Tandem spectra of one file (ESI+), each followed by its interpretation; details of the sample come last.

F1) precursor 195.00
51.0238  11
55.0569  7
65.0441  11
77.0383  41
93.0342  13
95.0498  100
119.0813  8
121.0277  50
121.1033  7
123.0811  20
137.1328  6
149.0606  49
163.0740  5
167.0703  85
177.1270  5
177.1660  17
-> No annotation. Observed at 17.4 min.

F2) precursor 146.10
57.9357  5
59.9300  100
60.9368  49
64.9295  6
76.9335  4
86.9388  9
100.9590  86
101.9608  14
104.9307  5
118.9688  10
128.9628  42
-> Likely inorganic or metal-containing ion. Observed at 17.4 min.

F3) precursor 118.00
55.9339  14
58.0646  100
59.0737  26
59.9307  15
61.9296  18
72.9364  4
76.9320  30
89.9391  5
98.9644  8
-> Likely inorganic or metal-containing ion. This scan alone may not settle the call. Observed at 17.4 min.

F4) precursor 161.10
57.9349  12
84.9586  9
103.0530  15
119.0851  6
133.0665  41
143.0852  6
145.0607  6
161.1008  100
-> No annotation. Observed at 17.4 min.

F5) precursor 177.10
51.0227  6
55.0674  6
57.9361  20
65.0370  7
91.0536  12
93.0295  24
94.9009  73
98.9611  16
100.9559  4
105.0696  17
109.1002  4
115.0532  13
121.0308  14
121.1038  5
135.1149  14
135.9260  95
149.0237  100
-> Small ions: 105.0696 C8H9+, 51.0227 C4H3+. Observed at 17.4 min.

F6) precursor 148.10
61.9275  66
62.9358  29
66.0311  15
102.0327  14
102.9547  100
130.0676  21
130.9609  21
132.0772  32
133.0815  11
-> Likely inorganic or metal-containing ion. Observed at 17.4 min.

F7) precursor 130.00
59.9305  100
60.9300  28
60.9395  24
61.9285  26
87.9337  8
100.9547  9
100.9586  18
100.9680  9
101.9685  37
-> Likely inorganic or metal-containing ion. Observed at 17.4 min.

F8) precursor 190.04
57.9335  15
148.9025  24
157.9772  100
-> Likely inorganic or metal-containing ion. This scan alone may not settle the call. Observed at 17.4 min.

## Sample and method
Species: Mus musculus
Mass spectrometer: ABI Sciex 5600 TripleTOF
Sample: treatment: none (chow diet); genotype: Ahr heterozygous (Ahr+/-); material: serum; chromatography: Reversed phase; ACQUITY UPLC BEH C18 (100 x 2.1mm,1.7um)
Project: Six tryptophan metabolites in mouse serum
